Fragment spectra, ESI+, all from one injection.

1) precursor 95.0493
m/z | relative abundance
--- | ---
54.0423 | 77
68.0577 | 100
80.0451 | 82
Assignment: The ion is C6H7O+. A better scan would help confirm this. The spectrum may be mixed. RT 4.7 min. CE 30.

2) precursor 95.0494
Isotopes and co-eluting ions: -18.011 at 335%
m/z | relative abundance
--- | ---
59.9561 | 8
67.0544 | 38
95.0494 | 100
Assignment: The ion is C6H7O+. A better scan would help confirm this. (p = 0.97). RT 4.7 min. CE 30.
Peak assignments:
- 67.0544 = C5H7+
- 95.0494 = precursor

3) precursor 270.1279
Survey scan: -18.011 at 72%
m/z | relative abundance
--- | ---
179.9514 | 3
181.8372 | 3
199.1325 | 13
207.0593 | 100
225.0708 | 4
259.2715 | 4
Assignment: Formula candidates: C12H20N3O2S+ 0.55. The first would be C12H19N3O2S as [M+H]+. RT 4.8 min. CE 30.

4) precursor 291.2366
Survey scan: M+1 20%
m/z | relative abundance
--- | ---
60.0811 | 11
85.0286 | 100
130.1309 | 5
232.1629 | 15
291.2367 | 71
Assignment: Losses from the precursor: C3H9N to 232.1629. Fragments with one fitting formula: 85.0286 C4H5O2+, 60.0811 C3H10N+. Commonly read as 85.0286 (the acylcarnitine marker), though other structures fit. RT 4.8 min. CE 30.

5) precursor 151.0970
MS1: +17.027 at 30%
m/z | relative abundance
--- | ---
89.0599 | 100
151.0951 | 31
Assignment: [M+H]+ of C6H14O4, probably Triethylene glycol, OCCOCCOCCO. (p = 0.81). RT 4.7 min. CE 30.
Peak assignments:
- 89.0599 = C4H9O2+ from *CCOCCO
- 151.0951 = precursor
Structure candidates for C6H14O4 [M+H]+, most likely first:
- Triethylene glycol, OCCOCCOCCO: 81%
- none of these: 19%

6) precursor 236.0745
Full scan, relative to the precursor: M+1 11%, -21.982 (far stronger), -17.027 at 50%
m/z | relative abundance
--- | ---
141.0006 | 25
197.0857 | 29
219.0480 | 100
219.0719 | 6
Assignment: Best ion formula, uncertain: C12H14NO2S+. (p = 0.79). RT 4.7 min. CE 30.
Peak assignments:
- 141.0006 = C6H5O2S+
- 219.0480 = C12H11O2S+

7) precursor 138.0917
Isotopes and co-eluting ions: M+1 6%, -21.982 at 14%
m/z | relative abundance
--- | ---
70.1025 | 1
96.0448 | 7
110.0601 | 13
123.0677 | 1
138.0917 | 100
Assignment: C8H12NO+; most likely C8H11NO as [M+H]+. No structure assigned. (p = 0.83). RT 4.8 min. CE 30.
Peak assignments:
- 96.0448 = C5H6NO+
- 110.0601 = C6H8NO+
- 138.0917 = precursor
Structure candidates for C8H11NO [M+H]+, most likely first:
- 2-Ethyl-3-hydroxy-6-methylpyridine, CCc1nc(C)ccc1O: 9%
- 2-propan-2-ylpyridin-3-ol, CC(C)c1ncccc1O: 3%
- none of these: 88%

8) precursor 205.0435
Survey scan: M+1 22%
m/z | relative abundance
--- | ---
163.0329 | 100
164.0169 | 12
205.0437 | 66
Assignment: C10H9N2OS+; most likely C10H8N2OS as [M+H]+. No structure assigned. A better scan would help confirm this. (p = 0.73). RT 4.7 min. CE 30.
Peak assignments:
- 163.0329 = C8H7N2S+
- 164.0169 = C8H6NOS+
- 205.0437 = precursor

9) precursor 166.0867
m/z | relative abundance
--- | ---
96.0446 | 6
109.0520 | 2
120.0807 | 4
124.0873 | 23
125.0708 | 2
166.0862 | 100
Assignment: C9H12NO2+; most likely C9H11NO2 as [M+H]+. No structure assigned. RT 4.7 min. CE 30.

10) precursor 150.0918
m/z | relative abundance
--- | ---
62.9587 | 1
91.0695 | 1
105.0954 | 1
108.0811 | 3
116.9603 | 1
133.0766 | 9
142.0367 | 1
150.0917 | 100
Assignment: Losses from the precursor: C2H2O to 108.0811. Fragments with one fitting formula: 108.0811 C7H10N+. RT 4.7 min. CE 30.

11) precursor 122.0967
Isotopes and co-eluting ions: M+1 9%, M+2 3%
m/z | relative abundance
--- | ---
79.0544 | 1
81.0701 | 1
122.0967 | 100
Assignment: The ion is C8H12N+. A better scan would help confirm this. (p = 0.98). RT 4.8 min. CE 30.
Peak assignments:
- 79.0544 = C6H7+
- 81.0701 = C6H9+
- 122.0967 = precursor

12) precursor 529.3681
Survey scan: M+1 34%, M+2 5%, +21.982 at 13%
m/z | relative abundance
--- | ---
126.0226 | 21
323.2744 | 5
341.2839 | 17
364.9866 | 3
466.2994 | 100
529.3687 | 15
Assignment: C28H53N2O5S+; most likely C28H49NO5S as [M+NH4]+. No structure assigned. Likely class: Steroids and steroid derivatives. (p = 0.85). RT 4.6 min. CE 30.
Peak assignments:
- 126.0226 = C2H8NO3S+
- 466.2994 = C26H44NO4S+
- 529.3687 = precursor
Structure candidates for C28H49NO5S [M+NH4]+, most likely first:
- CCOC1CCC2(C)C(CCC3C2CCC2(C)C(C(C)CCC(=O)NCCS(=O)(=O)O)CCC32)C1 (in silico): 22%
- none of these: 78%

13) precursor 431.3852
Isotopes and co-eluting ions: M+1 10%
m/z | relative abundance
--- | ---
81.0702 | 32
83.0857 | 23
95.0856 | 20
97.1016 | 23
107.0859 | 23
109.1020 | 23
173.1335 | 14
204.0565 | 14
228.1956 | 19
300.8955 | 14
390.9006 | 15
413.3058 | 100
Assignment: Fragments with one fitting formula: 107.0859 C8H11+, 97.1016 C7H13+, 95.0856 C7H11+, 83.0857 C6H11+, 81.0702 C6H9+. RT 4.8 min. CE 30.

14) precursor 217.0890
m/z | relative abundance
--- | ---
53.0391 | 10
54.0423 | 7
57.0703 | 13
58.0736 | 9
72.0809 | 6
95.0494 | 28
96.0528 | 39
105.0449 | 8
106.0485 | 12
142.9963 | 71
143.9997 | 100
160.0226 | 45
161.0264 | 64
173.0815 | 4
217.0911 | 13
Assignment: Probably not a sample metabolite as such: magnesium adduct ion, MgC4H16N3O4Na+. (p = 0.55). RT 4.6 min. CE 30.

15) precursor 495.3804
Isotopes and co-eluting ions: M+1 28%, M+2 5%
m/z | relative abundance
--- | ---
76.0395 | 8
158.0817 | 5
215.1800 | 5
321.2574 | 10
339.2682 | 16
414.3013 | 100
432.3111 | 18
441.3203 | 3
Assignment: C28H51N2O5+; most likely C28H47NO5 as [M+NH4]+. No structure assigned. Likely class: Steroids and steroid derivatives. (p = 0.74). RT 4.7 min. CE 30.
Peak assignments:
- 76.0395 = C2H6NO2+
- 158.0817 = C7H12NO3+
- 215.1800 = C16H23+
- 414.3013 = C26H40NO3+
- 432.3111 = C26H42NO4+
Structure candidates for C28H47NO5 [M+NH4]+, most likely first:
- CCOC(=O)CNC(=O)CCC(C)C1CCC2C3CCC4CC(O)CCC4(C)C3CC(O)C12C: 6%
- CCOC(=O)CNC(=O)CCC(C)C1CCC2C3C(O)CC4CC(O)CCC4(C)C3CCC12C: 6%
- CCOC1CCC2(C)C(C1)CC(O)C1C2CCC2(C)C(C(C)CCC(=O)NCC(=O)O)CCC12 (in silico): 3%
- none of these: 85%

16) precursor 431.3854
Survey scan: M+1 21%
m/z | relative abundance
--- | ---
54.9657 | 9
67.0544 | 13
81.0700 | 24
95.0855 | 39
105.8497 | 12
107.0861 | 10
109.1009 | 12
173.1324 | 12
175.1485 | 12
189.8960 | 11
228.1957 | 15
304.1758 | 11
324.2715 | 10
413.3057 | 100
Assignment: Fragments with one fitting formula: 173.1324 C13H17+, 107.0861 C8H11+, 95.0855 C7H11+, 81.0700 C6H9+, 67.0544 C5H7+. RT 4.7 min. CE 30.

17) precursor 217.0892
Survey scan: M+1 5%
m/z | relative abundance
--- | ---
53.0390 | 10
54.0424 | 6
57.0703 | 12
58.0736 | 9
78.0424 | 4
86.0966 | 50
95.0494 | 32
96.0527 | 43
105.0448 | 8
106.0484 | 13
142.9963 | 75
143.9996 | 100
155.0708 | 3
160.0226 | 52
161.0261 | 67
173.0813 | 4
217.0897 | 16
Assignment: Probably not a sample metabolite as such: magnesium adduct ion, MgC4H16N3O4Na+. (p = 0.55). RT 4.7 min. CE 30.

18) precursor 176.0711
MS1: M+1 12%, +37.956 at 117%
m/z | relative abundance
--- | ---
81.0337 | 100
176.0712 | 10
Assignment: The ion is C10H10NO2+. A better scan would help confirm this. (p = 0.96). RT 4.7 min. CE 30.
Peak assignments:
- 81.0337 = C5H5O+
- 176.0712 = precursor

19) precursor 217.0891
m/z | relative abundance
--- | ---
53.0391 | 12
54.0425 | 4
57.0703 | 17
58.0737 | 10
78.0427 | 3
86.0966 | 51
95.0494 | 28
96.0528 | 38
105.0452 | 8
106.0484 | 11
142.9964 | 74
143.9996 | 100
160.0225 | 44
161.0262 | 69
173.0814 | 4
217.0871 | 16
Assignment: Probably not a sample metabolite as such: magnesium adduct ion, MgC4H16N3O4Na+. (p = 0.55). RT 4.8 min. CE 30.

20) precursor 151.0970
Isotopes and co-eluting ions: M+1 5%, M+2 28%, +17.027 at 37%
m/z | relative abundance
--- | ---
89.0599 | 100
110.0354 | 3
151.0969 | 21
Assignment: [M+H]+ of C6H14O4, probably Triethylene glycol, OCCOCCOCCO. (p = 0.81). RT 4.7 min. CE 30.
Peak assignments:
- 89.0599 = C4H9O2+ from *CCOCCO
- 151.0969 = precursor
Structure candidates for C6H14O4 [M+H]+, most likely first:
- Triethylene glycol, OCCOCCOCCO: 81%
- none of these: 19%

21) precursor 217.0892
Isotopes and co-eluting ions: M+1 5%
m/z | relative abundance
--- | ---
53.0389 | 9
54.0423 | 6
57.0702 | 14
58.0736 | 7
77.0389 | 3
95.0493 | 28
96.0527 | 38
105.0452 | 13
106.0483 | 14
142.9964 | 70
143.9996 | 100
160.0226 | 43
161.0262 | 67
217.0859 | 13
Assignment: Probably not a sample metabolite as such: magnesium adduct ion, MgC4H16N3O4Na+. (p = 0.55). RT 4.7 min. CE 30.

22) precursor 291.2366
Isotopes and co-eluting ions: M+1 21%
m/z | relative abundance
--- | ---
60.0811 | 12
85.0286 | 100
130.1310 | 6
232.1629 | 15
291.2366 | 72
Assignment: Losses from the precursor: C3H9N to 232.1629. Fragments with one fitting formula: 85.0286 C4H5O2+, 60.0811 C3H10N+. Commonly read as 85.0286 (the acylcarnitine marker), though other structures fit. RT 4.7 min. CE 30.

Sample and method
Acquired on: Thermo Q Exactive Plus Orbitrap
Sample: run type: pooled QC; method: HILIC, positive mode; material: Jejunum
Title: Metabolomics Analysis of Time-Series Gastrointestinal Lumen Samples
